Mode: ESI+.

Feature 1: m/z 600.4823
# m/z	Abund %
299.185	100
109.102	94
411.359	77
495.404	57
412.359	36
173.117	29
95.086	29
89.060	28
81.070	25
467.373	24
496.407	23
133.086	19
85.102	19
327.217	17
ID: Ion formula probably C34H66NO7+. Eluted at 6.7 min.
Peaks: 81.070 C6H9+; 85.102 C6H13+; 95.086 C7H11+; 109.102 C8H13+; 173.117 C9H17O3+; 299.185 C16H27O5+; 327.217 C18H31O5+; 467.373 C28H51O5+; 495.404 C30H55O5+

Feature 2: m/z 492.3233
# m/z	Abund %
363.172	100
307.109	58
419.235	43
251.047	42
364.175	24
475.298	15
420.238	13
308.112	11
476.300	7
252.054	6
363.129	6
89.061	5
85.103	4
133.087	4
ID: Tentatively bis(2,4-ditert-butylphenyl) hydrogen phosphate, CC(C)(C)c1ccc(OP(=O)(O)Oc2ccc(C(C)(C)C)cc2C(C)(C)C)c(C(C)(C)C)c1 (C28H43O4P, [M+NH4]+). Likely class: Organic phosphoric acids and derivatives. Confidence 0.63. Eluted at 6.8 min.
Peaks: 251.047 C12H12O4P+; 307.109 C16H20O4P+; 363.172 C20H28O4P+; 419.235 C24H36O4P+ (C4H11N lost); 475.298 C28H44O4P+ (NH3 lost)
Candidates for C28H43O4P [M+NH4]+, with the chance of each: bis(2,4-ditert-butylphenyl) hydrogen phosphate, CC(C)(C)c1ccc(OP(=O)(O)Oc2ccc(C(C)(C)C)cc2C(C)(C)C)c(C(C)(C)C)c1 63%; bis(2,6-ditert-butylphenyl) hydrogen phosphate, CC(C)(C)c1cccc(C(C)(C)C)c1OP(=O)(O)Oc1c(C(C)(C)C)cccc1C(C)(C)C 4%; bis(3,5-ditert-butylphenyl) hydrogen phosphate, CC(C)(C)c1cc(OP(=O)(O)Oc2cc(C(C)(C)C)cc(C(C)(C)C)c2)cc(C(C)(C)C)c1 3%; none of these 30%

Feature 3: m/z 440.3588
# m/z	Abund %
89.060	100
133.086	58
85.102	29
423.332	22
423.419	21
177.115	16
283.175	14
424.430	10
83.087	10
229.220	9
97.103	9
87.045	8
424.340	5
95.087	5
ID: [M+NH4]+ of C22H46O7; a weak lead is CCCCCCCCCCOCCOCCOCCOCCOCCOCCO or something close to it. Likely class: Organooxygen compounds. Confidence 0.51. Eluted at 6.8 min.
Peaks: 85.102 C6H13+; 89.060 C4H9O2+; 133.086 C6H13O3+; 177.115 C11H15NO+•; 283.175 C12H27O7+; 423.332 C22H47O7+ (NH3 lost)
Candidates for C22H46O7 [M+NH4]+, with the chance of each: CCCCCCCCCCOCCOCCOCCOCCOCCOCCO 27%; CC(C)CCCCCCCOCCOCCOCCOCCOCCOCCO 6%; none of these 67%

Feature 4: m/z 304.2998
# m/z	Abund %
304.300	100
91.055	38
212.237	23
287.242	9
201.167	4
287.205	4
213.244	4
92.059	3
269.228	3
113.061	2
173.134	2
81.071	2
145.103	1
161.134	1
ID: [M]+ of C21H38N; a weak lead is Cetylpyridinium, CCCCCCCCCCCCCCCC[n+]1ccccc1 or something close to it. Likely class: Pyridines and derivatives. A better scan would help confirm this. Confidence 0.54. Eluted at 6.8 min.
Peaks: 91.055 C7H7+; 212.237 C14H30N+ (C7H8 lost); 304.300 precursor
Candidates for C21H38N [M]+, with the chance of each: Cetylpyridinium, CCCCCCCCCCCCCCCC[n+]1ccccc1 54%; 1-[(4S)-4-methylpentadecyl]pyridin-1-ium, CCCCCCCCCCCC(C)CCC[n+]1ccccc1 4%; 1-(3-methylpentadecyl)pyridin-1-ium, CCCCCCCCCCCCC(C)CC[n+]1ccccc1 3%; none of these 39%

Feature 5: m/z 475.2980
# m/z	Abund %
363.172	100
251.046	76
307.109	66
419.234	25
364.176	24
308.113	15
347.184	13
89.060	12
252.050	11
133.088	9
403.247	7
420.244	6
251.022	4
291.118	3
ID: C28H44O4P+; most likely C28H43O4P as [M+H]+. No structure assigned. Confidence 0.90. Eluted at 6.8 min.
Peaks: 251.046 C12H12O4P+; 307.109 C16H20O4P+; 363.172 C20H28O4P+; 419.234 C24H36O4P+ (C4H8 lost)
Candidates for C28H43O4P [M+H]+, with the chance of each: bis(2,4-ditert-butylphenyl) hydrogen phosphate, CC(C)(C)c1ccc(OP(=O)(O)Oc2ccc(C(C)(C)C)cc2C(C)(C)C)c(C(C)(C)C)c1 30%; bis(2,6-ditert-butylphenyl) hydrogen phosphate, CC(C)(C)c1cccc(C(C)(C)C)c1OP(=O)(O)Oc1c(C(C)(C)C)cccc1C(C)(C)C 7%; CC(C)(C)CC(C)(C)c1ccc(OP(=O)(O)Oc2ccc(C(C)(C)CC(C)(C)C)cc2)cc1 4%; bis(3,5-ditert-butylphenyl) hydrogen phosphate, CC(C)(C)c1cc(OP(=O)(O)Oc2cc(C(C)(C)C)cc(C(C)(C)C)c2)cc(C(C)(C)C)c1 3%; none of these 56%

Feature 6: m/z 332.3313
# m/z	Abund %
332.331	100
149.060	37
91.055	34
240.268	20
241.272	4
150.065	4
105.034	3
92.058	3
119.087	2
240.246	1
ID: The ion is C23H42N+. Confidence 1.00. Eluted at 6.8 min.
Peaks: 91.055 C7H7+; 240.268 C16H34N+ (C7H8 lost); 332.331 precursor

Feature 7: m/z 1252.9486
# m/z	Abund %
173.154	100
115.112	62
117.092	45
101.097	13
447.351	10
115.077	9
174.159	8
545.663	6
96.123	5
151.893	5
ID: Low-mass fragments fit 173.154 C10H21O2+, 115.112 C7H15O+. Formula: undetermined. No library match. Eluted at 6.8 min.

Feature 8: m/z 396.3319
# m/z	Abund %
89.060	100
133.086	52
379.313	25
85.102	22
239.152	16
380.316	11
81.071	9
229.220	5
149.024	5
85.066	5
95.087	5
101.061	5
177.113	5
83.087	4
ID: C20H46NO6+; most likely C20H42O6 as [M+NH4]+. No structure assigned. Likely class: Organooxygen compounds. A better scan would help confirm this. Confidence 0.91. Eluted at 6.9 min.
Peaks: 85.102 C6H13+; 89.060 C4H9O2+; 95.087 C7H11+; 133.086 C6H13O3+
Candidates for C20H42O6 [M+NH4]+, with the chance of each: 2-[2-[2-[2-(2-decoxyethoxy)ethoxy]ethoxy]ethoxy]ethanol, CCCCCCCCCCOCCOCCOCCOCCOCCO 40%; CCCCCCC(C)CCOCCOCCOCCOCCOCCO 7%; CCC(C)CCCCCCOCCOCCOCCOCCOCCO 6%; CC(C)CCCC(C)CCOCCOCCOCCOCCOCCO 4%; CC(C)CCCCCCCOCCOCCOCCOCCOCCO 3%; none of these 40%

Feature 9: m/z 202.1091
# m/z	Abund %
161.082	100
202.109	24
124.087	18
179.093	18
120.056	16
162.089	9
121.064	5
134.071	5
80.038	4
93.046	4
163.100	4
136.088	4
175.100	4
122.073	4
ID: Ion formula probably C10H12N5+. A better scan would help confirm this. Confidence 0.86. Eluted at 6.9 min.
Peaks: 120.056 C6H6N3+ (C4H6N2 lost); 124.087 C6H10N3+ (C4H2N2 lost); 134.071 C7H8N3+ (C3H4N2 lost); 161.082 C8H9N4+ (C2H3N lost); 202.109 precursor

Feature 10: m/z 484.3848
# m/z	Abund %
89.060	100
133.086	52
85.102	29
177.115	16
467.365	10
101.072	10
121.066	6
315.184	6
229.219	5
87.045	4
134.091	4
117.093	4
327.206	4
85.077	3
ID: C24H54NO8+; most likely C24H50O8 as [M+NH4]+. No structure assigned. A better scan would help confirm this. Confidence 0.91. Eluted at 6.9 min.
Peaks: 85.102 C6H13+; 87.045 C4H7O2+; 89.060 C4H9O2+; 121.066 C8H9O+; 133.086 C6H13O3+; 177.115 C11H15NO+•
Candidates for C24H50O8 [M+NH4]+, with the chance of each: CCCCCCCCCCOCCOCCOCCOCCOCCOCCOCCO 45%; CC(C)CCCCCCCOCCOCCOCCOCCOCCOCCOCCO 3%; none of these 52%

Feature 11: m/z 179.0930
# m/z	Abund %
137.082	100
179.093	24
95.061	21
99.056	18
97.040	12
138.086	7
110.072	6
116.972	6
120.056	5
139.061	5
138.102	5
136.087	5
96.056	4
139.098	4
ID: C8H11N4O+; most likely C8H10N4O as [M+H]+. No structure assigned. Confidence 0.83. Eluted at 6.9 min.
Peaks: 95.061 C5H7N2+ (C3H4N2O lost); 96.056 C4H6N3+ (C4H5NO lost); 97.040 C4H5N2O+ (C4H6N2 lost); 99.056 C4H7N2O+ (C4H4N2 lost); 110.072 C5H8N3+ (C3H3NO lost); 120.056 C6H6N3+ (C2H5NO lost); 136.087 C7H10N3+ (HNCO lost); 137.082 C6H9N4+ (C2H2O lost); 139.061 C5H7N4O+ (C3H4 lost); 179.093 precursor

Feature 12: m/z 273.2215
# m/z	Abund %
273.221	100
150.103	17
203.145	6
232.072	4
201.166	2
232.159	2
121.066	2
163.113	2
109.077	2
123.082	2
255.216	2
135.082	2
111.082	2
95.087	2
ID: C19H29O+; most likely C19H28O as [M+H]+. No structure assigned. Eluted at 6.9 min.

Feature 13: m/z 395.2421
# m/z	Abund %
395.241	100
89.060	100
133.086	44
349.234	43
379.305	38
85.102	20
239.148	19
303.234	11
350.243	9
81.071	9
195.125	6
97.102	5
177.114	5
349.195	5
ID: Ion formula probably C20H36NaO6+. A better scan would help confirm this. Confidence 0.66. Eluted at 6.9 min.
Peaks: 85.102 C6H13+; 89.060 C4H9O2+; 133.086 C6H13O3+; 239.148 C10H23O6+; 349.234 C19H34NaO4+ (CH2O2 lost); 395.241 precursor

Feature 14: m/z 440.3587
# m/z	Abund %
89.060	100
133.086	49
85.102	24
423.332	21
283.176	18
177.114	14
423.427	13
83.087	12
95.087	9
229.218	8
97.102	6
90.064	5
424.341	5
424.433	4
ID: [M+NH4]+ of C22H46O7; a weak lead is CCCCCCCCCCOCCOCCOCCOCCOCCOCCO or something close to it. Likely class: Organooxygen compounds. Confidence 0.51. Eluted at 6.9 min.
Peaks: 85.102 C6H13+; 89.060 C4H9O2+; 95.087 C7H11+; 133.086 C6H13O3+; 177.114 C11H15NO+•; 283.176 C12H27O7+; 423.332 C22H47O7+ (NH3 lost)
Candidates for C22H46O7 [M+NH4]+, with the chance of each: CCCCCCCCCCOCCOCCOCCOCCOCCOCCO 27%; CC(C)CCCCCCCOCCOCCOCCOCCOCCOCCO 6%; none of these 67%

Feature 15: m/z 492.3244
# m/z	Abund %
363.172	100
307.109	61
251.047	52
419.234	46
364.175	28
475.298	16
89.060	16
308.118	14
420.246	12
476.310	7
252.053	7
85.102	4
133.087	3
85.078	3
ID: Tentatively bis(2,4-ditert-butylphenyl) hydrogen phosphate, CC(C)(C)c1ccc(OP(=O)(O)Oc2ccc(C(C)(C)C)cc2C(C)(C)C)c(C(C)(C)C)c1 (C28H43O4P, [M+NH4]+). Likely class: Organic phosphoric acids and derivatives. Confidence 0.63. Eluted at 6.9 min.
Peaks: 251.047 C12H12O4P+; 307.109 C16H20O4P+; 308.118 C16H21O4P+•; 363.172 C20H28O4P+; 419.234 C24H36O4P+ (C4H11N lost); 475.298 C28H44O4P+ (NH3 lost)
Candidates for C28H43O4P [M+NH4]+, with the chance of each: bis(2,4-ditert-butylphenyl) hydrogen phosphate, CC(C)(C)c1ccc(OP(=O)(O)Oc2ccc(C(C)(C)C)cc2C(C)(C)C)c(C(C)(C)C)c1 63%; bis(2,6-ditert-butylphenyl) hydrogen phosphate, CC(C)(C)c1cccc(C(C)(C)C)c1OP(=O)(O)Oc1c(C(C)(C)C)cccc1C(C)(C)C 4%; bis(3,5-ditert-butylphenyl) hydrogen phosphate, CC(C)(C)c1cc(OP(=O)(O)Oc2cc(C(C)(C)C)cc(C(C)(C)C)c2)cc(C(C)(C)C)c1 3%; none of these 30%

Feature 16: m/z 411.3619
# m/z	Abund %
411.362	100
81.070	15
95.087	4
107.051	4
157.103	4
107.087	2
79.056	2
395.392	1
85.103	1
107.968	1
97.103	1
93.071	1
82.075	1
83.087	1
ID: C29H47O+; most likely C29H46O as [M+H]+. No structure assigned. Likely class: Steroids and steroid derivatives. A better scan would help confirm this. Confidence 0.76. Eluted at 7.0 min.
Peaks: 81.070 C6H9+; 411.362 precursor
Candidates, with the chance of each: Stigmasta-3,5-dien-7-one, CCC(CCC(C)C1CCC2C3C(=O)C=C4C=CCCC4(C)C3CCC12C)C(C)C as [M+H]+ 29%; CCC(CCC(C)C1CCC2C3C(=O)C=C4CC(O)CCC4(C)C3CCC12C)C(C)C as [M+H-H2O]+ 5%; Stigmasta-4,6-dien-3-one, CCC(CCC(C)C1CCC2C3C=CC4=CC(=O)CCC4(C)C3CCC12C)C(C)C as [M+H]+ 4%; none of these 62%

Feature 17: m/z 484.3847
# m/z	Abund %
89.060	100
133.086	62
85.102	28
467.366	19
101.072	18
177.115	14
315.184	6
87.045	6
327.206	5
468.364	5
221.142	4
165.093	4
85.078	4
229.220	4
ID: C24H54NO8+; most likely C24H50O8 as [M+NH4]+. No structure assigned. Likely class: Organooxygen compounds. A better scan would help confirm this. Confidence 0.88. Eluted at 7.0 min.
Peaks: 85.102 C6H13+; 89.060 C4H9O2+; 133.086 C6H13O3+; 177.115 C11H15NO+•
Candidates for C24H50O8 [M+NH4]+, with the chance of each: CCCCCCCCCCOCCOCCOCCOCCOCCOCCOCCO 40%; none of these 60%

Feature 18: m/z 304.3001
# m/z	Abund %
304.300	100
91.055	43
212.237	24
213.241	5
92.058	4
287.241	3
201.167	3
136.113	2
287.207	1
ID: [M]+ of C21H38N; probably Benzododecinium, CCCCCCCCCCCC[N+](C)(C)Cc1ccccc1 or a near isomer. Likely class: Benzene and substituted derivatives. A better scan would help confirm this. Confidence 0.90. Eluted at 7.0 min.
Peaks: 91.055 C7H7+; 212.237 C14H30N+ (C7H8 lost); 304.300 precursor
Candidates for C21H38N [M]+, with the chance of each: Benzododecinium, CCCCCCCCCCCC[N+](C)(C)Cc1ccccc1 90%; none of these 10%

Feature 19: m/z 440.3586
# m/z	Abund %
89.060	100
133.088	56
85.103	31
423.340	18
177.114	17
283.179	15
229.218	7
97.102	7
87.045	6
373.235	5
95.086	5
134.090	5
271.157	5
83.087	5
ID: Ion formula probably C22H50NO7+. A better scan would help confirm this. Eluted at 7.0 min.

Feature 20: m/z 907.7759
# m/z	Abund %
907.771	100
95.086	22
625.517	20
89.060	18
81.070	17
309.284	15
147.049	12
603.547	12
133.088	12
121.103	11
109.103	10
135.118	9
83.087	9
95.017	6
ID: C57H104NaO6+; most likely C57H104O6 as [M+Na]+. No structure assigned. Eluted at 7.0 min.

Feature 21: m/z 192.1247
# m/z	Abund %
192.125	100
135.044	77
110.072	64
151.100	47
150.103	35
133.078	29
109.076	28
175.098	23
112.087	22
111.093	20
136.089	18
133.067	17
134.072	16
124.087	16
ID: Ion formula probably C9H14N5+. A better scan would help confirm this. Eluted at 7.1 min.

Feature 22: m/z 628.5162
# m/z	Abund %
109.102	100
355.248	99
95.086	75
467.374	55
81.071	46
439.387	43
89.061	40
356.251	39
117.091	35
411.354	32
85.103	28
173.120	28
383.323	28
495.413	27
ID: Low-mass fragments fit 117.091 C6H13O2+, 109.102 C8H13+, 95.086 C7H11+. Formula: undetermined. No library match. Eluted at 7.1 min.

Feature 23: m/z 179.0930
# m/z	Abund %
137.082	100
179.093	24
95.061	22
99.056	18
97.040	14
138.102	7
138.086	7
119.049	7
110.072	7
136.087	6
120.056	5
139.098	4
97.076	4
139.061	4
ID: C8H11N4O+; most likely C8H10N4O as [M+H]+. No structure assigned. Confidence 0.83. Eluted at 7.1 min.
Peaks: 95.061 C5H7N2+ (C3H4N2O lost); 97.040 C4H5N2O+ (C4H6N2 lost); 97.076 C5H9N2+ (C3H2N2O lost); 99.056 C4H7N2O+ (C4H4N2 lost); 110.072 C5H8N3+ (C3H3NO lost); 120.056 C6H6N3+ (C2H5NO lost); 136.087 C7H10N3+ (HNCO lost); 137.082 C6H9N4+ (C2H2O lost); 179.093 precursor

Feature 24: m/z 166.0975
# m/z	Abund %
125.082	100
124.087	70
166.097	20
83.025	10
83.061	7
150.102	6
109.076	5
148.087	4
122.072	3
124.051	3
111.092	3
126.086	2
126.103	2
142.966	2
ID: C8H12N3O+; most likely C8H11N3O as [M+H]+. No structure assigned. Eluted at 7.1 min.

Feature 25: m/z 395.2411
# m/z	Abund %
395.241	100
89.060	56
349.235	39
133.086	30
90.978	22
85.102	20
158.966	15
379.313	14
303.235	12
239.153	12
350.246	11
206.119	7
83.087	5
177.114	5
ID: Ion formula probably C20H36NaO6+. A better scan would help confirm this. Confidence 0.65. Eluted at 7.1 min.
Peaks: 85.102 C6H13+; 89.060 C4H9O2+; 90.978 C3NaO2+; 133.086 C6H13O3+; 349.235 C19H34NaO4+ (CH2O2 lost); 395.241 precursor

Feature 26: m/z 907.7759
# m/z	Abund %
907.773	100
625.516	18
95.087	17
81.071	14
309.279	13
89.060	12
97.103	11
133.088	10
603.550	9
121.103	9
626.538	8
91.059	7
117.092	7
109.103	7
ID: Ion formula probably C57H104NaO6+. Eluted at 7.1 min.

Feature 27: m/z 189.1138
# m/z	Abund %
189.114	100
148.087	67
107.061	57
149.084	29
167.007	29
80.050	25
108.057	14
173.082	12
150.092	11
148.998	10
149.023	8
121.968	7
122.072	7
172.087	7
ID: Ion formula probably C10H13N4+. Confidence 0.88. Eluted at 7.1 min.
Peaks: 80.050 C5H6N+; 107.061 C6H7N2+ (C4H6N2 lost); 122.072 C6H8N3+ (C4H5N lost); 148.087 C8H10N3+ (C2H3N lost); 172.087 C10H10N3+ (NH3 lost); 173.082 C9H9N4+ (CH4 lost); 189.114 precursor

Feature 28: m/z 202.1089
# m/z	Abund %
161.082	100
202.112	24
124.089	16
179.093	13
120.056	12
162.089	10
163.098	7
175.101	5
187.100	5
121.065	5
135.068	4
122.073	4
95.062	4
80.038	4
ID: The ion is C10H12N5+. A better scan would help confirm this. Confidence 0.98. Eluted at 7.1 min.
Peaks: 120.056 C6H6N3+ (C4H6N2 lost); 161.082 C8H9N4+ (C2H3N lost); 162.089 C8H10N4+•; 163.098 C8H11N4+ (C2HN lost)

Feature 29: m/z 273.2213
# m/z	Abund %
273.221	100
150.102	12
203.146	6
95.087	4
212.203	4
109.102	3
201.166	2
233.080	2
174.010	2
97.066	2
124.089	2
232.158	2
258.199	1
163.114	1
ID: Ion formula probably C19H29O+. A better scan would help confirm this. Eluted at 7.1 min.

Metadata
Listed for the study as a whole: Homo sapiens, environmental samples
Instrument: Orbitrap (Q-Exactive)
Study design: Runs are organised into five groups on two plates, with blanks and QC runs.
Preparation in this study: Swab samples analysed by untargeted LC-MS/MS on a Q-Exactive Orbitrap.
Material: swab
